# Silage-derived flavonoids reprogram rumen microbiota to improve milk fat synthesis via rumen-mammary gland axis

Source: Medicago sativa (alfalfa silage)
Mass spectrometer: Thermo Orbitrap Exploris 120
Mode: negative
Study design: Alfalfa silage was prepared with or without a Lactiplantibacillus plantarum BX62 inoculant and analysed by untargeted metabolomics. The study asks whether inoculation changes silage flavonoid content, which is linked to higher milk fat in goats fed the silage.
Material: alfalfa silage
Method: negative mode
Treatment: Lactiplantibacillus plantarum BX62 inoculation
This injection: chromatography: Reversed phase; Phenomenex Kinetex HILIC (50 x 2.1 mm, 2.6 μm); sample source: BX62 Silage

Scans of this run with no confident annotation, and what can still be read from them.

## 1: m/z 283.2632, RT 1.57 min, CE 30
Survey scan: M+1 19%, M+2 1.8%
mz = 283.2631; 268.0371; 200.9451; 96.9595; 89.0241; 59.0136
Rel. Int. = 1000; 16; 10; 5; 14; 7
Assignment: C18H35O2-; most likely C18H36O2 as [M-H]-. No structure assigned.

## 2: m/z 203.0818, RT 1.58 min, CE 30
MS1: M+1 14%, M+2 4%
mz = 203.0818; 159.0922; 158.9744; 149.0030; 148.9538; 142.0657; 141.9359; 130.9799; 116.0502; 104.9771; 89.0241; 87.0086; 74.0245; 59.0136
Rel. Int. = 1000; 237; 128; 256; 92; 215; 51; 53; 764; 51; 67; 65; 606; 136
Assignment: [M-H]- of C11H12N2O2; best candidate, uncertain: Tryptophan, NC(Cc1c[nH]c2ccccc12)C(=O)O. (p = 0.63).
Chance of each structure for C11H12N2O2 [M-H]-: Tryptophan, NC(Cc1c[nH]c2ccccc12)C(=O)O: 63%; none of these: 37%
Peak formulas, by exact mass: 203.0818 C11H11N2O2- precursor; 159.0922 C10H11N2- loss of CO2; 142.0657 C10H8N- loss of CH3NO2; 116.0502 C8H6N- loss of C3H5NO2; 74.0245 C2H4NO2-; 59.0136 C2H3O2-

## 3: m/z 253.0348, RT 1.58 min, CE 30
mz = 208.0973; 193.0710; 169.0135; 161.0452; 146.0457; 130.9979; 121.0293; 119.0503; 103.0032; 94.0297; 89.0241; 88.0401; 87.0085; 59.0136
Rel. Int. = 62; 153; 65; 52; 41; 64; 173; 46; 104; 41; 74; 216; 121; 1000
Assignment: Formula candidates: C11H9O7- (score 0.29, explains 61%). By mass alone: 103.0032 C3H3O4-, 89.0241 C3H5O3-, 88.0401 C3H6NO2-, 87.0085 C3H3O3-, 59.0136 C2H3O2-. The spectrum may be mixed.

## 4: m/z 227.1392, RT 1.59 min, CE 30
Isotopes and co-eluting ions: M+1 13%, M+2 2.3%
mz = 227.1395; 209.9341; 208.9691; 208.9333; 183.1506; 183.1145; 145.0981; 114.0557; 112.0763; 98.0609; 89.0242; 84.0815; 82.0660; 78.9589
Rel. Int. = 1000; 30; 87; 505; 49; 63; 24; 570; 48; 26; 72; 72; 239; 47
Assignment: Ion formula probably C11H19N2O3-. This spectrum alone may not be enough to confirm it. (p = 0.80).
Peak formulas, by exact mass: 227.1395 C11H19N2O3- precursor; 145.0981 C6H13N2O2- loss of C5H6O; 114.0557 C5H8NO2-; 112.0763 C6H10NO-; 98.0609 C5H8NO-; 89.0242 C3H5O3-; 84.0815 C5H10N-; 82.0660 C5H8N-

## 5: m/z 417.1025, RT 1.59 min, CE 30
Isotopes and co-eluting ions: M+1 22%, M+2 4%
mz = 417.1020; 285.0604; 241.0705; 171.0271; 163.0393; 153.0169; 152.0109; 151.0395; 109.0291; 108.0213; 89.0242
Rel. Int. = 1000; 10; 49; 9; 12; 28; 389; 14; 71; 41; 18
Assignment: Tentatively O=C(O)c1cc(OC2OCC(O)C(O)C2OC2OCC(O)(CO)C2O)ccc1O or a related isomer (C17H22O12, [M-H]-). Class: Organooxygen compounds. (p = 0.52).
Chance of each structure for C17H22O12 [M-H]-: O=C(O)c1cc(OC2OCC(O)C(O)C2OC2OCC(O)(CO)C2O)ccc1O: 30%; none of these: 70%
Peak formulas, by exact mass: 417.1020 C17H21O12- precursor; 241.0705 C11H13O6-; 152.0109 C7H4O4-•; 109.0291 C6H5O2-; 108.0213 C6H4O2-•; 89.0242 C3H5O3-

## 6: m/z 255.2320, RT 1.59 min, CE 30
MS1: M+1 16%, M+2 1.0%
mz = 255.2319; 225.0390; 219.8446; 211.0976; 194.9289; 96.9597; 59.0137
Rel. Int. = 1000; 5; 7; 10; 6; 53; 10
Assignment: C16H31O2-; most likely C16H32O2 as [M-H]-. No structure assigned.

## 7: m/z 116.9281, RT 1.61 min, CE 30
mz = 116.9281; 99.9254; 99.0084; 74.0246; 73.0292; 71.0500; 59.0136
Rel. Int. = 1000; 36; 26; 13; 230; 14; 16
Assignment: No confident match or formula.

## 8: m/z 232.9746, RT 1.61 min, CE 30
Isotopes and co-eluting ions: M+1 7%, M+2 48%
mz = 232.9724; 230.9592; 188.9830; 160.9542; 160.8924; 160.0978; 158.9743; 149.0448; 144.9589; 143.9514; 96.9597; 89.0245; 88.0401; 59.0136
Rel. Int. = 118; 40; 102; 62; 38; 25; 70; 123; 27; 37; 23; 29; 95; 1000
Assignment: Formula candidates: C7H5O7S- (score 0.60, explains 45%). If right, neutral C7H6O7S, [M-H]-. If C7H5O7S-: peaks explained: 160.9542 C4HO5S-, 158.9743 C5H3O4S-.
